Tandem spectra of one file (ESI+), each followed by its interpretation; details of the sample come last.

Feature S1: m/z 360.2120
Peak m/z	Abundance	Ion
70.065	44	C4H8N+
72.081	357	C4H10N+
84.081	73	C5H10N+
86.097	999	C5H12N+
87.100	56
129.102	96	C6H13N2O+
148.060	131	C5H10NO4+
185.165	619	C10H21N2O+
186.168	73
199.180	45	C11H23N2O+
213.160	233	C11H21N2O2+
247.129	89	C10H19N2O5+
Annotation?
Ion C16H30N3O6+, likely [M+H]+ of C16H29N3O6; structure open. Class: Polypeptides. A better scan would help confirm this. It comes off at 0.7 min.
Possible structures for C16H29N3O6 [M+H]+ (probability): Val-Ile-Glu, CCC(C)C(NC(=O)C(N)C(C)C)C(=O)NC(CCC(=O)O)C(=O)O, p=5% | Leu-Val-Glu, CC(C)CC(N)C(=O)NC(C(=O)NC(CCC(=O)O)C(=O)O)C(C)C, p=4% | Ile-Val-Glu, CCC(C)C(N)C(=O)NC(C(=O)NC(CCC(=O)O)C(=O)O)C(C)C, p=3% | not listed, p=88%

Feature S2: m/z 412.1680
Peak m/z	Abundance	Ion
70.065	204	C4H8N+
72.081	108	C4H10N+
74.060	171	C3H8NO+
84.081	116	C5H10N+
86.096	116	C5H12N+
110.071	457	C5H8N3+
116.071	256	C5H10NO2+
122.071	999	C6H8N3+
136.076	185	C8H10NO+
140.070	144	C7H10NO2+
203.103	340	C8H15N2O4+
231.098	218	C9H15N2O5+
250.107	215	C13H16NO4+
251.104	116
295.103	161	C12H18NNaO6+•
357.144	195
375.156	223
412.164	457	C16H27N3NaO8+ (precursor)
Best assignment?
Ion C16H27N3NaO8+, likely [M+Na]+ of C16H27N3O8; structure open. Another ion of the same compound would help confirm this. It comes off at 0.7 min.

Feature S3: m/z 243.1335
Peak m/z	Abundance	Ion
70.065	185	C4H8N+
84.044	506	C4H6NO+
84.081	355	C5H10N+
86.096	901	C5H12N+
112.076	106	C6H10NO+
114.066	999
129.102	153	C6H13N2O+
132.102	462	C6H14NO2+
138.091	410	C8H12NO+
141.102	199	C7H13N2O+
162.055	597	C9H8NO2+ (C2H11NO2 lost)
164.071	161	C9H10NO2+ (C2H9NO2 lost)
197.128	392	C10H17N2O2+ (CH2O2 lost)
197.165	202
201.123	117	C9H17N2O3+ (C2H2O lost)
225.160	932
226.163	178
243.134	279	C11H19N2O4+ (precursor)
What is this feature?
The ion is C11H19N2O4+. Class: Carboxylic acids and derivatives. It comes off at 0.7 min.

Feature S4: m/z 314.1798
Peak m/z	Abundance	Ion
57.034	60	C3H5O+
67.055	95	C5H7+
70.065	110
84.081	119
86.096	77
103.039	851	C4H7O3+
113.060	110	C6H9O2+
114.066	999
116.071	51
128.071	57
166.061	91
180.088	89
181.092	87
187.096	801	C9H15O4+
188.100	73
205.107	65	C9H17O5+
227.138	52
297.155	93	C12H25O8+ (NH3 lost)
Best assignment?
Best ion formula, uncertain: C12H28NO8+. This spectrum alone may not be enough to confirm it. It comes off at 0.7 min.

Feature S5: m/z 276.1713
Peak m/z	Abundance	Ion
60.045	77	C2H6NO+
84.081	368	C5H10N+
86.097	273	C5H12N+
91.054	149	C7H7+
112.076	90	C6H10NO+
120.081	231	C8H10N+
129.102	161	C6H13N2O+
130.065	72	C9H8N+
132.065	71
132.102	157	C6H14NO2+
145.060	76
175.087	267	C10H11N2O+
203.082	84	C11H11N2O2+ (C4H11N lost)
231.150	217	C14H19N2O+ (CH3NO lost)
257.150	103
259.144	999	C15H19N2O2+ (NH3 lost)
260.147	203
276.170	668	C15H22N3O2+ (precursor)
Annotation?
Best ion formula, uncertain: C15H22N3O2+. It comes off at 0.7 min.

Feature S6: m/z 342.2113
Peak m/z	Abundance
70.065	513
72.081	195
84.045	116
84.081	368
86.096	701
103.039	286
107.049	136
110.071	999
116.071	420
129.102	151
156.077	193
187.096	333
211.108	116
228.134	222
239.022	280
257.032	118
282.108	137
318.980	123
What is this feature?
By mass alone: 116.071 C5H10NO2+, 103.039 C4H7O3+, 86.096 C5H12N+, 84.081 C5H10N+, 84.045 C4H6NO+, 72.081 C4H10N+, 70.065 C4H8N+. Commonly read as 86.096 (leucine or isoleucine immonium), 84.081 (lysine or pipecolate immonium), 70.065 (proline immonium), though other structures fit. No confident formula. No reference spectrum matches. It comes off at 0.7 min.

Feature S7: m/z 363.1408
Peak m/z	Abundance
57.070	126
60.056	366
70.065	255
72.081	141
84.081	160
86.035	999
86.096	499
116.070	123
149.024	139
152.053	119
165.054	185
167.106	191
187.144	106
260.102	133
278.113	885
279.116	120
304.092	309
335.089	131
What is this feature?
By mass alone: 116.070 C5H10NO2+, 86.096 C5H12N+, 84.081 C5H10N+, 72.081 C4H10N+, 70.065 C4H8N+, 57.070 C4H9+. Commonly read as 86.096 (leucine or isoleucine immonium), 84.081 (lysine or pipecolate immonium), 70.065 (proline immonium), though other structures fit. No confident formula. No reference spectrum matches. It comes off at 0.7 min.

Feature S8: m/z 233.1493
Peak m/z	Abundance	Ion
56.050	81	C3H6N+
74.060	999	C3H8NO+
85.028	57	C4H5O2+
86.096	432	C5H12N+
87.100	187
132.102	256	C6H14NO2+
187.144	149	C9H19N2O2+ (CH2O2 lost)
215.139	52	C10H19N2O3+ (H2O lost)
233.149	130	C10H21N2O4+ (precursor)
Best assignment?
Ion C10H21N2O4+, likely [M+H]+ of C10H20N2O4; structure open. Class: Carboxylic acids and derivatives. It comes off at 0.7 min.
Possible structures for C10H20N2O4 [M+H]+ (probability): Threonylleucine, CC(C)CC(NC(=O)C(N)C(C)O)C(=O)O, p=30% | Thr-Ile, CCC(C)C(NC(=O)C(N)C(C)O)C(=O)O, p=10% | not listed, p=60%

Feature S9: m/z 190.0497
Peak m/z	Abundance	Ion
86.097	213
128.049	75	C9H6N+ (CH2O3 lost)
132.102	130
143.118	106
146.060	999	C9H8NO+ (CO2 lost)
147.064	110
172.076	257
173.080	41
Identity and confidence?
Ion C10H8NO3+, likely [M+H]+ of C10H7NO3; structure open. It comes off at 0.8 min.

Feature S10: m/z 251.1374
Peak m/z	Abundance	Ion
60.045	634	C2H6NO+
70.066	130	C4H8N+
84.081	346	C5H10N+
86.096	142	C5H12N+
104.107	223	C5H14NO+
120.081	837	C8H10N+
121.028	134	C7H5O2+
136.062	453
140.034	493	C6H6NO3+
148.112	475	C10H14N+
162.078	562
166.086	999	C9H12NO2+ (C2H8NNaO lost)
188.056	145
192.052	272
206.067	130
207.113	273
234.061	112
235.109	112
What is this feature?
Ion C11H20N2NaO3+, likely [M+Na]+ of C11H20N2O3; structure open. A better scan would help confirm this. It comes off at 0.8 min.

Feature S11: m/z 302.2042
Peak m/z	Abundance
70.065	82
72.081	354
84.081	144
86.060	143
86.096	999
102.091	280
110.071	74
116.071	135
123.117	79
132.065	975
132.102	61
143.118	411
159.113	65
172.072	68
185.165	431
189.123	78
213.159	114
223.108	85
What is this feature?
By mass alone: 86.096 C5H12N+, 86.060 C4H8NO+, 84.081 C5H10N+, 72.081 C4H10N+, 70.065 C4H8N+. Commonly read as 86.096 (leucine or isoleucine immonium), though other structures fit. No confident formula. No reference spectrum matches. It comes off at 0.8 min.

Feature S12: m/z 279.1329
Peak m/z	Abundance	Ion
70.065	142	C4H8N+
86.060	108	C4H8NO+
116.071	426	C5H10NO2+
120.081	883	C8H10N+
121.084	75
132.065	999	C5H10NO3+
133.069	56
136.076	410	C8H10NO+
137.060	106	C8H9O2+
165.055	932	C9H9O3+
183.065	692	C9H11O4+ (C5H8N2 lost)
279.133	212	C14H19N2O4+ (precursor)
What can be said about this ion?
Ion C14H19N2O4+, likely [M+H]+ of C14H18N2O4; structure open. A better scan would help confirm this. It comes off at 0.8 min.
Possible structures for C14H18N2O4 [M+H]+ (probability): NC(Cc1ccccc1)C(=O)N1CC(O)CC1C(=O)O, p=28% | not listed, p=72%

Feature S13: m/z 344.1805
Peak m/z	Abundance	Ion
70.065	306	C4H8N+
72.081	189	C4H10N+
84.081	116	C5H10N+
86.096	556	C5H12N+
110.071	55	C5H8N3+
116.071	999	C5H10NO2+
118.086	114	C5H12NO2+
129.102	83	C6H13N2O+
182.129	87	C9H16N3O+
183.113	157	C9H15N2O2+
196.060	68	C9H10NO4+
200.139	48	C9H18N3O2+
201.123	97	C9H17N2O3+
205.047	44
229.119	95	C10H17N2O4+
231.098	140	C9H15N2O5+
239.023	69
240.026	61
Identity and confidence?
Ion C15H26N3O6+, likely [M+H]+ of C15H25N3O6; structure open. A better scan would help confirm this. It comes off at 0.8 min.

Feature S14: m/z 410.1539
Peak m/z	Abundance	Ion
70.065	146	C4H8N+
84.044	113	C4H6NO+
84.081	143	C5H10N+
86.097	204	C5H12N+
102.055	95	C4H8NO2+
116.071	108	C5H10NO2+
120.081	999	C8H10N+
121.084	87
128.107	117	C7H14NO+
134.045	130	C4H8NO4+
136.076	99	C8H10NO+
166.073	252
217.098	88	C12H13N2O2+
231.113	81	C13H15N2O2+
245.077	93	C9H13N2O6+
249.123	236	C13H17N2O3+
250.106	110	C13H16NO4+
277.119	81	C14H17N2O4+
Best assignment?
Tentatively Phe-Asp-Glu, NC(Cc1ccccc1)C(=O)NC(CC(=O)O)C(=O)NC(CCC(=O)O)C(=O)O or a related isomer (C18H23N3O8, [M+H]+). It comes off at 0.8 min.
Possible structures for C18H23N3O8 [M+H]+ (probability): Phe-Asp-Glu, NC(Cc1ccccc1)C(=O)NC(CC(=O)O)C(=O)NC(CCC(=O)O)C(=O)O, p=14% | not listed, p=86%

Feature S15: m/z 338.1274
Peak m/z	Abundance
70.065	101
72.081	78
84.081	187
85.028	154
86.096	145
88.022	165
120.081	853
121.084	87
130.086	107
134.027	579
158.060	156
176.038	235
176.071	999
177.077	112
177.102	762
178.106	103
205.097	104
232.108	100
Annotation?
By mass alone: 120.081 C8H10N+, 86.096 C5H12N+, 85.028 C4H5O2+, 84.081 C5H10N+, 72.081 C4H10N+, 70.065 C4H8N+. Commonly read as 120.081 (phenylalanine immonium), 84.081 (lysine or pipecolate immonium), though other structures fit. No confident formula. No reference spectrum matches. It comes off at 0.8 min.

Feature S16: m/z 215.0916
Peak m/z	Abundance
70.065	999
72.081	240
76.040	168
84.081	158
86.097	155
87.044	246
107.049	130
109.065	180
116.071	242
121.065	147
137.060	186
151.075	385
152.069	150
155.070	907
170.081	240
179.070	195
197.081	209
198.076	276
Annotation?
Precursor loses H2O to 197.081, 2 H2O to 179.070, C2H4O2 to 155.070, CH2O2 + H2O to 151.075. By mass alone: 87.044 C4H7O2+, 84.081 C5H10N+, 76.040 C2H6NO2+, 72.081 C4H10N+, 70.065 C4H8N+. Commonly read as 84.081 (lysine or pipecolate immonium), 70.065 (proline immonium), though other structures fit. No confident formula. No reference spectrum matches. It comes off at 0.8 min.

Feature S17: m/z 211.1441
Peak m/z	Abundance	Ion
84.081	52	C5H10N+
87.044	68	C4H7O2+
107.049	79	C7H7O+
124.076	175	C7H10NO+ (C4H9NO lost)
126.055	47	C6H8NO2+ (C5H11N lost)
137.060	40	C8H9O2+ (C3H10N2 lost)
156.115	74
166.086	999	C9H12NO2+ (C2H7N lost)
167.070	93
167.090	102
211.143	54	C11H19N2O2+ (precursor)
What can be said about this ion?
Ion C11H19N2O2+, likely [M+NH4]+ of C11H15NO2; structure open. It comes off at 0.9 min.

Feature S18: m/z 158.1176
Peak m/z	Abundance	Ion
55.935	200
70.065	265	C4H8N+ (C4H8O2 lost)
71.049	325	C4H7O+ (C4H9NO lost)
86.060	496	C4H8NO+ (C4H8O lost)
87.068	398
88.076	135	C4H10NO+ (C4H6O lost)
97.008	181
97.065	169	C6H9O+ (C2H7NO lost)
98.096	902	C6H12N+ (C2H4O2 lost)
99.044	190	C5H7O2+ (C3H9N lost)
106.992	223
112.076	402	C6H10NO+ (C2H6O lost)
125.002	498
128.951	236
135.945	118
140.107	398	C8H14NO+ (H2O lost)
146.961	154
158.118	999	C8H16NO2+ (precursor)
What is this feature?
Ion C8H16NO2+, likely [M+H]+ of C8H15NO2; structure open. It comes off at 0.9 min.

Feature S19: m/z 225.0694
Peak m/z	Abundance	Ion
70.065	298	C4H8N+
76.022	350	C2H6NS+
84.081	298	C5H10N+
93.070	290	C7H9+
101.060	274	C5H9O2+
120.081	219	C8H10N+
121.076	326	C7H9N2+
121.084	263
126.055	653	C6H8NO2+ (C4H5NS lost)
136.076	469	C8H10NO+ (C2H3NOS lost)
149.071	999	C8H9N2O+ (C2H4OS lost)
152.071	234	C8H10NO2+ (C2H3NS lost)
165.055	576
166.086	292	C9H12NO2+ (CHNS lost)
180.065	590
182.081	292
203.022	201
225.069	346	C10H13N2O2S+ (precursor)
Identity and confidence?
Ion C10H13N2O2S+, likely [M+H]+ of C10H12N2O2S; structure open. A better scan would help confirm this. It comes off at 0.9 min.

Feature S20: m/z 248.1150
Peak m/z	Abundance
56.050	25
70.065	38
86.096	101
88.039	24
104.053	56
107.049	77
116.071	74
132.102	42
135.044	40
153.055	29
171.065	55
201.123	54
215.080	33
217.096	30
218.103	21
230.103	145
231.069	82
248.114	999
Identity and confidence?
By mass alone: 116.071 C5H10NO2+, 88.039 C3H6NO2+, 86.096 C5H12N+, 70.065 C4H8N+, 56.050 C3H6N+. Commonly read as 86.096 (leucine or isoleucine immonium), 70.065 (proline immonium), though other structures fit. No confident formula. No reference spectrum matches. It comes off at 0.9 min.

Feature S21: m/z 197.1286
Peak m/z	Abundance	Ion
58.066	172	C3H8N+
70.065	191	C4H8N+
74.072	278
76.040	198	C2H6NO2+
84.081	466	C5H10N+
95.085	440	C7H11+
121.028	660
128.107	307	C7H14NO+ (C3H3NO lost)
134.096	999	C9H12N+ (CH5NO2 lost)
136.076	376	C8H10NO+ (C2H7NO lost)
149.071	169	C8H9N2O+ (C2H8O lost)
151.087	265	C8H11N2O+ (C2H6O lost)
153.102	189	C8H13N2O+ (C2H4O lost)
161.071	279
179.082	994
179.118	397	C10H15N2O+ (H2O lost)
180.065	197
197.128	864	C10H17N2O2+ (precursor)
Which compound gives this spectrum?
Best ion formula, uncertain: C10H17N2O2+. Possibly formed in the source. It comes off at 0.9 min.

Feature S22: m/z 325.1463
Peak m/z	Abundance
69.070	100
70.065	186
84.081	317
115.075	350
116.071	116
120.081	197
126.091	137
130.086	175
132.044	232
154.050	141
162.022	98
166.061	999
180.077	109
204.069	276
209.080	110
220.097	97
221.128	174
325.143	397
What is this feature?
By mass alone: 120.081 C8H10N+, 116.071 C5H10NO2+, 84.081 C5H10N+, 70.065 C4H8N+, 69.070 C5H9+. Commonly read as 120.081 (phenylalanine immonium), 84.081 (lysine or pipecolate immonium), 70.065 (proline immonium), though other structures fit. No confident formula. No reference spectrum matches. It comes off at 0.9 min.

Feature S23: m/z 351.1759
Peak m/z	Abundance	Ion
70.065	151	C4H8N+
72.045	159	C3H6NO+
72.081	213	C4H10N+
76.040	179	C2H6NO2+
84.081	174	C5H10N+
86.097	616	C5H12N+
120.081	999	C8H10N+
130.050	182	C5H8NO3+
132.102	799	C6H14NO2+
143.118	418	C7H15N2O+
148.060	330	C5H10NO4+
173.128	160	C8H17N2O2+
177.102	759	C10H13N2O+
185.128	219	C9H17N2O2+
189.123	436	C8H17N2O3+
205.097	168	C11H13N2O2+
231.134	571	C10H19N2O4+
267.134	252	C13H19N2O4+ (CH8O4 lost)
What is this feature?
Best ion formula, uncertain: C14H27N2O8+. It comes off at 0.9 min.

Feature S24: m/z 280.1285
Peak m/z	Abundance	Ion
70.065	69	C4H8N+
72.081	51	C4H10N+
84.081	70	C5H10N+
87.055	148	C3H7N2O+
116.071	57	C5H10NO2+
120.066	102	C4H10NO3+
120.081	352	C8H10N+
136.062	999
162.041	714
165.055	363	C9H9O3+
166.086	93	C9H12NO2+
175.087	175	C10H11N2O+
177.102	109	C10H13N2O+
183.065	254	C9H11O4+ (C4H7N3 lost)
200.071	279	C12H10NO2+ (CH8N2O2 lost)
221.092	124	C11H13N2O3+ (C2H5NO lost)
246.076	148
263.103	61	C13H15N2O4+ (NH3 lost)
Best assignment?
Tentatively asparaginyl-phenylalanine, NC(=O)CC(N)C(=O)NC(Cc1ccccc1)C(=O)O or a related isomer (C13H17N3O4, [M+H]+). Class: Carboxylic acids and derivatives. It comes off at 0.9 min.
Possible structures for C13H17N3O4 [M+H]+ (probability): asparaginyl-phenylalanine, NC(=O)CC(N)C(=O)NC(Cc1ccccc1)C(=O)O, p=56% | not listed, p=44%

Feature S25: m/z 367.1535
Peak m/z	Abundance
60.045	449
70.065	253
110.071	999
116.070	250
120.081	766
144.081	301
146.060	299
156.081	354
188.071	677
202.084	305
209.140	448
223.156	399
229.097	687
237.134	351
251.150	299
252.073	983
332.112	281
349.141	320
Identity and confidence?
By mass alone: 156.081 C11H10N+, 144.081 C10H10N+, 120.081 C8H10N+, 116.070 C5H10NO2+, 70.065 C4H8N+, 60.045 C2H6NO+. Commonly read as 120.081 (phenylalanine immonium), 70.065 (proline immonium), though other structures fit. No confident formula. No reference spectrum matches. It comes off at 0.9 min.

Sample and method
Organism or sample type: Mus musculus
Acquired on: Q Exactive
Study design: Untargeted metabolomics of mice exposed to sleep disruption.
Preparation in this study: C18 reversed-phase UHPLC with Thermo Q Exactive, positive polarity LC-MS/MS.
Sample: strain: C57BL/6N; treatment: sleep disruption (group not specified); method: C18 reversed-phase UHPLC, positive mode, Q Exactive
Dataset: ONR MouseStudy
Repository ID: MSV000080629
